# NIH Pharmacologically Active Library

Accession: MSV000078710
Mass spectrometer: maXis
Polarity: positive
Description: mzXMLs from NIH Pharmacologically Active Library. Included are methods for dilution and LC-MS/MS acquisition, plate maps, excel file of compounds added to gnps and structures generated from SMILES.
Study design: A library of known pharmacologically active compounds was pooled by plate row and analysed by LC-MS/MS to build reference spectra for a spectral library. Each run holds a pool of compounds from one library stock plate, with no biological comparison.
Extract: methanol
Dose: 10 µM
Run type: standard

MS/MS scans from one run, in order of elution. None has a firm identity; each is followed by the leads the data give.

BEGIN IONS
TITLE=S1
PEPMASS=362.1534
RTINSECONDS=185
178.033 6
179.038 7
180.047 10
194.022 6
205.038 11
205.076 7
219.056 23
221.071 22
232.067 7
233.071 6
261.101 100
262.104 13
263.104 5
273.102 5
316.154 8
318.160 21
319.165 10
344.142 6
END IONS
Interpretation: [M+H]+ of C18H20FN3O4, probably Levofloxacin, CC1COc2c(N3CCN(C)CC3)c(F)cc3c(=O)c(C(=O)O)cn1c23. Likely class: Quinolines and derivatives. Confidence 0.84.
Annotated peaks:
180.047 = C9H7FNO2+ (loss of C9H14N2O2)
205.038 = C10H6FN2O2+ (loss of C8H15NO2)
205.076 = C11H10FN2O+ (loss of C7H11NO3)
219.056 = C11H8FN2O2+ (loss of C7H13NO2)
221.071 = C11H10FN2O2+ (loss of C7H11NO2)
318.160 = C17H21FN3O2+ (loss of CO2)
344.142 = C18H19FN3O3+ (loss of H2O)
Chance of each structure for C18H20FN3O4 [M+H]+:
Levofloxacin, CC1COc2c(N3CCN(C)CC3)c(F)cc3c(=O)c(C(=O)O)cn1c23, p=0.84
other, p=0.16

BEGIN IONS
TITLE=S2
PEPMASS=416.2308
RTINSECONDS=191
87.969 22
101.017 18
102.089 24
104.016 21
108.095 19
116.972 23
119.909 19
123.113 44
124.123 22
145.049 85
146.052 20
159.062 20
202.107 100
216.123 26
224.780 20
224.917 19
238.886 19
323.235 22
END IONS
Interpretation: Composition C20H34NO8+; not identified further. A better scan would help confirm this. Much of the strong signal is not assigned to this ion.

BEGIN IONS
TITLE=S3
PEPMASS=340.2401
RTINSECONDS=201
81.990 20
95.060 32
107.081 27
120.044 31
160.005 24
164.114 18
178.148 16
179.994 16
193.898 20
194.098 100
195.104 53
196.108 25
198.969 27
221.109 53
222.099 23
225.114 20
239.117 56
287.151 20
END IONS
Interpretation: [M+H]+ of C21H29N3O, probably disopyramide, CC(C)N(CCC(C(N)=O)(c1ccccc1)c1ccccn1)C(C)C. Much of the strong signal is not assigned to this ion.

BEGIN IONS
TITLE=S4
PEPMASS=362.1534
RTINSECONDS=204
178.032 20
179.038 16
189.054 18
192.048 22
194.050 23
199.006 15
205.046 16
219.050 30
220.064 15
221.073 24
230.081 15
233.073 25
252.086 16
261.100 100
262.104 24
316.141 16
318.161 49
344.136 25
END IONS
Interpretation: [M+H]+ of C18H20FN3O4, probably Levofloxacin, CC1COc2c(N3CCN(C)CC3)c(F)cc3c(=O)c(C(=O)O)cn1c23. Confidence 0.77.
Annotated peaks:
318.161 = C17H21FN3O2+ (loss of CO2)
344.136 = C18H19FN3O3+ (loss of H2O)
Chance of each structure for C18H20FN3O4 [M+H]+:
Levofloxacin, CC1COc2c(N3CCN(C)CC3)c(F)cc3c(=O)c(C(=O)O)cn1c23, p=0.77
CC1COc2c(F)c(N3CCN(C)CC3)cc3c(=O)c(C(=O)O)cn1c23, p=0.05
CC1CN(c2c(F)cc3c(=O)c(C(=O)O)cn(C4CC4)c3c2O)CCN1, p=0.03
other, p=0.15

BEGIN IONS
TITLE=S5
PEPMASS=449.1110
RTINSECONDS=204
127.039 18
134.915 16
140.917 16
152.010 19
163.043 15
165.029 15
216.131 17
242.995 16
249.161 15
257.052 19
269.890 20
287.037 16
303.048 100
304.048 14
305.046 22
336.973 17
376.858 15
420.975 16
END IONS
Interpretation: Composition C21H21O11+; not identified further. A better scan would help confirm this. Confidence 0.95.
Annotated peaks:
127.039 = C6H7O3+
242.995 = C5H7O11+
257.052 = C7H13O10+ (loss of C14H8O)
287.037 = C11H11O9+ (loss of C10H10O2)
303.048 = C15H11O7+ (loss of C6H10O4)

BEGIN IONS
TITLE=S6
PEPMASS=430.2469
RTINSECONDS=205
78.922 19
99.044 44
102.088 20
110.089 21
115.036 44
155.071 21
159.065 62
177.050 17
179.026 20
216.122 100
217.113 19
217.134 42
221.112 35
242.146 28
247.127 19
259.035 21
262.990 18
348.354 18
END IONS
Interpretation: Composition C21H36NO8+; not identified further. A better scan would help confirm this. Much of the strong signal is not assigned to this ion.

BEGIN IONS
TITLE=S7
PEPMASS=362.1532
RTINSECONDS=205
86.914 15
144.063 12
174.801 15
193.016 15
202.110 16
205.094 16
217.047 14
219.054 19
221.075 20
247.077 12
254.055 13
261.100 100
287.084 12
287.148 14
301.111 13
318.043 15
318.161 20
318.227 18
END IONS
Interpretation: [M+H]+ of C18H20FN3O4; best candidate, uncertain: Levofloxacin, CC1COc2c(N3CCN(C)CC3)c(F)cc3c(=O)c(C(=O)O)cn1c23. Likely class: Quinolines and derivatives. Confidence 0.57.
Annotated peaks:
205.094 = C11H13N2O2+ (loss of C7H8FNO2)
219.054 = C11H8FN2O2+ (loss of C7H13NO2)
221.075 = C16H10F+ (loss of C2H11N3O4)
254.055 = C10H9FN3O4+ (loss of C8H12)
287.084 = C15H12FN2O3+ (loss of C3H9NO)
318.161 = C17H21FN3O2+ (loss of CO2)
Chance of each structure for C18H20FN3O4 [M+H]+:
Levofloxacin, CC1COc2c(N3CCN(C)CC3)c(F)cc3c(=O)c(C(=O)O)cn1c23, p=0.57
COc1c(N2CCNCC2)c(F)cc2c(=O)c(C(=O)O)cn(C3CC3)c12, p=0.05
CC1CNCCN1c1c(F)cc2c(=O)c(C(=O)O)cn(C3CC3)c2c1O (in silico), p=0.04
CC1CN(c2c(F)cc3c(=O)c(C(=O)O)cn(C4CC4)c3c2O)CCN1, p=0.04
other, p=0.30

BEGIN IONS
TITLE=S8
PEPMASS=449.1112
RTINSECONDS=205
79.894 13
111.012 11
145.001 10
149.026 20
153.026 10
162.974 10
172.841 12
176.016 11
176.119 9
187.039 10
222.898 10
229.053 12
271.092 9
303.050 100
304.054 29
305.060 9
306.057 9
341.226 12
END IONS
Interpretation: Tentative composition C21H21O11+.

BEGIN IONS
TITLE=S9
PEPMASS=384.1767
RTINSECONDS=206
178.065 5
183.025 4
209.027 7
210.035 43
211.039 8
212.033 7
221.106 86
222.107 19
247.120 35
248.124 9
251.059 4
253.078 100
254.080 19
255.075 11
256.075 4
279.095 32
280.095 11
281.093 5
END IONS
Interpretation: [M+H]+ of C21H25N3O2S: Quetiapine, OCCOCCN1CCN(C2=Nc3ccccc3Sc3ccccc32)CC1, or an isomer much like it. Likely class: Benzothiazepines. A better scan would help confirm this. Confidence 0.91.
Annotated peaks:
183.025 = C12H7S+
221.106 = C15H13N2+ (loss of C6H13NO2S)
247.120 = C17H15N2+ (loss of C4H11NO2S)
253.078 = C15H13N2S+ (loss of C6H13NO2)
279.095 = C17H15N2S+ (loss of C4H11NO2)
Chance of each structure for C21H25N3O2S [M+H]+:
Quetiapine, OCCOCCN1CCN(C2=Nc3ccccc3Sc3ccccc32)CC1, p=0.29
COCC(CO)N1CCN(C2=Nc3ccccc3Sc3ccccc32)CC1, p=0.05
other, p=0.66

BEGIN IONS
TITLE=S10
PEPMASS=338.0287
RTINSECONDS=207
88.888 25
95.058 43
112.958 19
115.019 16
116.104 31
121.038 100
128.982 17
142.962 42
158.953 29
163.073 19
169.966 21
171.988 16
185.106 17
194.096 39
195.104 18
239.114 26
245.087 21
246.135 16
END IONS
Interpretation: [M+H]+ of C13H11N3O4S2; best candidate, uncertain: tenoxicam, CN1C(C(=O)Nc2ccccn2)=C(O)c2sccc2S1(=O)=O. Confidence 0.61.
Annotated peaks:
121.038 = C6H5N2O+
128.982 = C5H5S2+
142.962 = C5H3OS2+ (loss of C8H9N3O3)
171.988 = C6H6NOS2+ (loss of C7H6N2O3)
Chance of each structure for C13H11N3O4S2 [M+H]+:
tenoxicam, CN1C(C(=O)Nc2ccccn2)=C(O)c2sccc2S1(=O)=O, p=0.75
other, p=0.25

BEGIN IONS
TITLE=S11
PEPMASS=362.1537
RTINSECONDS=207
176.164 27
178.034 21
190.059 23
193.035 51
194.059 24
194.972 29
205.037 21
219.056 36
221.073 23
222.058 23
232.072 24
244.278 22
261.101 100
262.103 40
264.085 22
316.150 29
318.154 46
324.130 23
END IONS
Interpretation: [M+H]+ of C18H20FN3O4; best candidate, uncertain: Levofloxacin, CC1COc2c(N3CCN(C)CC3)c(F)cc3c(=O)c(C(=O)O)cn1c23. Likely class: Quinolines and derivatives. Confidence 0.57.
Annotated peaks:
190.059 = C9H8N3O2+ (loss of C9H13FO2)
219.056 = C11H8FN2O2+ (loss of C7H13NO2)
222.058 = C11H9FNO3+ (loss of C7H12N2O)
324.130 = C18H18N3O3+ (loss of H3FO)
Chance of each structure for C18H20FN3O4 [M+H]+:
Levofloxacin, CC1COc2c(N3CCN(C)CC3)c(F)cc3c(=O)c(C(=O)O)cn1c23, p=0.57
COc1c(N2CCNCC2)c(F)cc2c(=O)c(C(=O)O)cn(C3CC3)c12, p=0.10
CC1CN(c2c(F)cc3c(=O)c(C(=O)O)cn(C4CC4)c3c2O)CCN1, p=0.04
CC1CNCCN1c1c(F)cc2c(=O)c(C(=O)O)cn(C3CC3)c2c1O (in silico), p=0.03
other, p=0.26

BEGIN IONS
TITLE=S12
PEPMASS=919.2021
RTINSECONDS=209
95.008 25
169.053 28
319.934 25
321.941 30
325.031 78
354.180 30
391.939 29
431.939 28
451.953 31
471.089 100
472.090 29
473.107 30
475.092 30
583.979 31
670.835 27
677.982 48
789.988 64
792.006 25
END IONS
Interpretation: Tentative composition C42H40NaO22+. Another ion of the same compound would help confirm this. Confidence 0.83.

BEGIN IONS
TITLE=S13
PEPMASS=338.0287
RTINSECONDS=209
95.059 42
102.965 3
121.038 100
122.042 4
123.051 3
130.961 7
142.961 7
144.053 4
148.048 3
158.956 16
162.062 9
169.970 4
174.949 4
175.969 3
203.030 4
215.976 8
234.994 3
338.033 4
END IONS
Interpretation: Tentatively tenoxicam, CN1C(C(=O)Nc2ccccn2)=C(O)c2sccc2S1(=O)=O or a related isomer (C13H11N3O4S2, [M+H]+). A better scan would help confirm this. Confidence 0.67.
Annotated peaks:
95.059 = C5H7N2+
121.038 = C6H5N2O+
130.961 = C4H3OS2+
142.961 = C5H3OS2+ (loss of C8H9N3O3)
158.956 = C5H3O2S2+ (loss of C8H9N3O2)
Chance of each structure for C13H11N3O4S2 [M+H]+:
tenoxicam, CN1C(C(=O)Nc2ccccn2)=C(O)c2sccc2S1(=O)=O, p=0.46
other, p=0.54

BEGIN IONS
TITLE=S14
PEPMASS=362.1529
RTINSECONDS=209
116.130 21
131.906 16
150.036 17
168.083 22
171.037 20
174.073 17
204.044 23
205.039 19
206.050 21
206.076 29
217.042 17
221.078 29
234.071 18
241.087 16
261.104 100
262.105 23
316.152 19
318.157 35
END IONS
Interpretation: [M+H]+ of C18H20FN3O4; best candidate, uncertain: Levofloxacin, CC1COc2c(N3CCN(C)CC3)c(F)cc3c(=O)c(C(=O)O)cn1c23. Likely class: Quinolines and derivatives. Confidence 0.61.
Annotated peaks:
150.036 = C8H5FNO+
168.083 = C9H11FNO+ (loss of C9H10N2O3)
174.073 = C11H9FN+ (loss of C7H12N2O4)
204.044 = C11H7FNO2+ (loss of C7H14N2O2)
205.039 = C10H6FN2O2+ (loss of C8H15NO2)
234.071 = C16H9FN+ (loss of C2H12N2O4)
318.157 = C17H21FN3O2+ (loss of CO2)
Chance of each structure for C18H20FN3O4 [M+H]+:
Levofloxacin, CC1COc2c(N3CCN(C)CC3)c(F)cc3c(=O)c(C(=O)O)cn1c23, p=0.61
COc1c(N2CCNCC2)c(F)cc2c(=O)c(C(=O)O)cn(C3CC3)c12, p=0.04
CC1CNCCN1c1c(F)cc2c(=O)c(C(=O)O)cn(C3CC3)c2c1O (in silico), p=0.03
other, p=0.32

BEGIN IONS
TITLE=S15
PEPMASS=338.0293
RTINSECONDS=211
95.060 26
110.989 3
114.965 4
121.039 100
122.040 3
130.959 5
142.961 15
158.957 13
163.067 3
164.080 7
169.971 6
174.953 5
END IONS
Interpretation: Tentatively tenoxicam, CN1C(C(=O)Nc2ccccn2)=C(O)c2sccc2S1(=O)=O or a related isomer (C13H11N3O4S2, [M+H]+). A better scan would help confirm this. Confidence 0.66.
Annotated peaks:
95.060 = C5H7N2+
121.039 = C6H5N2O+
142.961 = C5H3OS2+ (loss of C8H9N3O3)
158.957 = C5H3O2S2+ (loss of C8H9N3O2)
169.971 = C6H4NOS2+ (loss of C7H8N2O3)
174.953 = C5H3O3S2+ (loss of C8H9N3O)
Chance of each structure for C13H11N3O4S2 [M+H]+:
tenoxicam, CN1C(C(=O)Nc2ccccn2)=C(O)c2sccc2S1(=O)=O, p=0.46
other, p=0.54

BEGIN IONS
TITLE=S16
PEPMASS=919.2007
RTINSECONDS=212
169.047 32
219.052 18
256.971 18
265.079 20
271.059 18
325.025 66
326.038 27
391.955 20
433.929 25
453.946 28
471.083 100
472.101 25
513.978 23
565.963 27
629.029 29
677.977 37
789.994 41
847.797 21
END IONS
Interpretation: Tentative composition C42H40NaO22+. Another ion of the same compound would help confirm this. Confidence 0.79.
Annotated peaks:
169.047 = C6H10NaO4+

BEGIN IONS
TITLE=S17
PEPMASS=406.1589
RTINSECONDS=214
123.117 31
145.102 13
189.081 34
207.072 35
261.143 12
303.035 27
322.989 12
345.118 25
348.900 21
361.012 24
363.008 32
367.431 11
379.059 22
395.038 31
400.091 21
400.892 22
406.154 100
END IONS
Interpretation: Composition C21H25N3NaO2S+; not identified further. Another ion of the same compound would help confirm this.

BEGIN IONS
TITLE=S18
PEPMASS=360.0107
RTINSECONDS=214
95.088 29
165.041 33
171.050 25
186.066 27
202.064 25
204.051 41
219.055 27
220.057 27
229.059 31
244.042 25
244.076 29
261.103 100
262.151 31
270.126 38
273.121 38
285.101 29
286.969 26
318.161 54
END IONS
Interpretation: Tentative composition C13H11N3NaO4S2+. Another ion of the same compound would help confirm this. Much of the strong signal is not assigned to this ion.

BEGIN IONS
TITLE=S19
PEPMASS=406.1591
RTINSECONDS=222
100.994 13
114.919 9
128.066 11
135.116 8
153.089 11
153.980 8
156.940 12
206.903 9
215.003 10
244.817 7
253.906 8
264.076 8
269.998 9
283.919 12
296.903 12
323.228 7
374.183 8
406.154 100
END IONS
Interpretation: Composition C21H25N3NaO2S+; not identified further. Another ion of the same compound would help confirm this.

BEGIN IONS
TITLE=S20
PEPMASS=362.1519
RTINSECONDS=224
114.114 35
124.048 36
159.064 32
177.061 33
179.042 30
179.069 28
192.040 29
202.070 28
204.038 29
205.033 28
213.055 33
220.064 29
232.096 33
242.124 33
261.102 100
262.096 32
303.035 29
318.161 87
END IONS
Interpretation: [M+H]+ of C18H20FN3O4; best candidate, uncertain: Levofloxacin, CC1COc2c(N3CCN(C)CC3)c(F)cc3c(=O)c(C(=O)O)cn1c23. Likely class: Quinolines and derivatives. Confidence 0.57.
Annotated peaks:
159.064 = C7H11O4+
179.069 = C10H11O3+ (loss of C8H10FN3O)
204.038 = C9H6N3O3+ (loss of C9H15FO)
318.161 = C17H21FN3O2+ (loss of CO2)
Chance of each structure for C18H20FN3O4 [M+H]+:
Levofloxacin, CC1COc2c(N3CCN(C)CC3)c(F)cc3c(=O)c(C(=O)O)cn1c23, p=0.57
COc1c(N2CCNCC2)c(F)cc2c(=O)c(C(=O)O)cn(C3CC3)c12, p=0.07
CC1CN(c2c(F)cc3c(=O)c(C(=O)O)cn(C4CC4)c3c2O)CCN1, p=0.03
CC1COc2c(F)c(N3CCN(C)CC3)cc3c(=O)c(C(=O)O)cn1c23, p=0.03
CC1CNCCN1c1c(F)cc2c(=O)c(C(=O)O)cn(C3CC3)c2c1O (in silico), p=0.03
other, p=0.27

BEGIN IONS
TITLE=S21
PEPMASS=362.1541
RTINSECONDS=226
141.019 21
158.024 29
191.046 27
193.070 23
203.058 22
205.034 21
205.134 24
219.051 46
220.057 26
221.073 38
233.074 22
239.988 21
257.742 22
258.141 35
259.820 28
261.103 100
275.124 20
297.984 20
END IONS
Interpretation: [M+H]+ of C18H20FN3O4; best candidate, uncertain: Levofloxacin, CC1COc2c(N3CCN(C)CC3)c(F)cc3c(=O)c(C(=O)O)cn1c23. Likely class: Quinolines and derivatives. Confidence 0.57.
Annotated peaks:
141.019 = C6H5O4+
275.124 = C16H19O4+ (loss of C2H2FN3)
Chance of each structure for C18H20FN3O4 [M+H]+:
Levofloxacin, CC1COc2c(N3CCN(C)CC3)c(F)cc3c(=O)c(C(=O)O)cn1c23, p=0.57
COc1c(N2CCNCC2)c(F)cc2c(=O)c(C(=O)O)cn(C3CC3)c12, p=0.06
CC1CN(c2c(F)cc3c(=O)c(C(=O)O)cn(C4CC4)c3c2O)CCN1, p=0.04
CC1CNCCN1c1c(F)cc2c(=O)c(C(=O)O)cn(C3CC3)c2c1O (in silico), p=0.04
other, p=0.29

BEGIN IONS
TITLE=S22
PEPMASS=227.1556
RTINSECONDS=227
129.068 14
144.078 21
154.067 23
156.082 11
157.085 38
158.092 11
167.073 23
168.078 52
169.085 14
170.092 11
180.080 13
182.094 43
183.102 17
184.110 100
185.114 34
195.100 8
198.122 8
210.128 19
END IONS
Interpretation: [M+H]+ of C15H18N2; best candidate, uncertain: Pirlindole, Cc1ccc2c(c1)c1c3n2CCNC3CCC1. Likely class: Indoles and derivatives. Confidence 0.65.
Annotated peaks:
129.068 = C10H9+ (loss of C5H10N2)
156.082 = C11H10N+ (loss of C4H9N)
168.078 = C12H10N+ (loss of C3H9N)
182.094 = C13H12N+ (loss of C2H7N)
184.110 = C13H14N+ (loss of C2H5N)
210.128 = C15H16N+ (loss of NH3)
Chance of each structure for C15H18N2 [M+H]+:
Pirlindole, Cc1ccc2c(c1)c1c3n2CCNC3CCC1, p=0.65
3,11-dimethyl-1,2,4,5-tetrahydroazepino[4,5-b]quinoline, Cc1c2c(nc3ccccc13)CCN(C)CC2, p=0.04
CN1CCc2c3n(c4ccccc24)CCCC31, p=0.04
other, p=0.27

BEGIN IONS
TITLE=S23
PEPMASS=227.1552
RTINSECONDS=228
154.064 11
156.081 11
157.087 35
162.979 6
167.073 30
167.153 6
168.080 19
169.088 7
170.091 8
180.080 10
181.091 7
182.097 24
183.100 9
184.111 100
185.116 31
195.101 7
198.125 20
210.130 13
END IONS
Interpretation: [M+H]+ of C15H18N2; best candidate, uncertain: Pirlindole, Cc1ccc2c(c1)c1c3n2CCNC3CCC1. Likely class: Indoles and derivatives. Confidence 0.66.
Annotated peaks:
154.064 = C11H8N+ (loss of C4H11N)
156.081 = C11H10N+ (loss of C4H9N)
168.080 = C12H10N+ (loss of C3H9N)
182.097 = C13H12N+ (loss of C2H7N)
184.111 = C13H14N+ (loss of C2H5N)
198.125 = C14H16N+ (loss of CH3N)
Chance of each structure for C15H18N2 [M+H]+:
Pirlindole, Cc1ccc2c(c1)c1c3n2CCNC3CCC1, p=0.66
3,11-dimethyl-1,2,4,5-tetrahydroazepino[4,5-b]quinoline, Cc1c2c(nc3ccccc13)CCN(C)CC2, p=0.04
CN1CCc2c3n(c4ccccc24)CCCC31, p=0.04
other, p=0.26

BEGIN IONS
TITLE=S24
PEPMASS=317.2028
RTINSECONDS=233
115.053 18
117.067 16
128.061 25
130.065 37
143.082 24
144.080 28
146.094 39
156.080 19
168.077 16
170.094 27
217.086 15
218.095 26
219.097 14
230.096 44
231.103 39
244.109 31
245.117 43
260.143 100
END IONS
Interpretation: Likely formula C22H24N2 ([M+H]+, ion C22H25N2+). Confidence 0.80.
Annotated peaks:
115.053 = C9H7+
130.065 = C9H8N+ (loss of C13H17N)
144.080 = C10H10N+ (loss of C12H15N)
156.080 = C11H10N+ (loss of C11H15N)
218.095 = C16H12N+ (loss of C6H13N)
230.096 = C17H12N+ (loss of C5H13N)
244.109 = C18H14N+ (loss of C4H11N)
260.143 = C19H18N+ (loss of C3H7N)

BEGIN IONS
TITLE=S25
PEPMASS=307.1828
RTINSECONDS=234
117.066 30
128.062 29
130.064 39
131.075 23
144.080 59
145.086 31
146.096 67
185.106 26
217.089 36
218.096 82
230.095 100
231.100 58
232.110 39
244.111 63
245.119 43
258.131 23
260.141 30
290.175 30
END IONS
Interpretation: Tentative composition C20H23N2O+. Confidence 0.88.
Annotated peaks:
130.064 = C9H8N+ (loss of C11H15NO)
144.080 = C10H10N+ (loss of C10H13NO)
146.096 = C10H12N+ (loss of C10H11NO)
185.106 = C12H13N2+ (loss of C8H10O)
218.096 = C16H12N+ (loss of C4H11NO)
230.095 = C17H12N+ (loss of C3H11NO)
232.110 = C17H14N+ (loss of C3H9NO)
244.111 = C18H14N+ (loss of C2H9NO)
260.141 = C19H18N+ (loss of CH5NO)
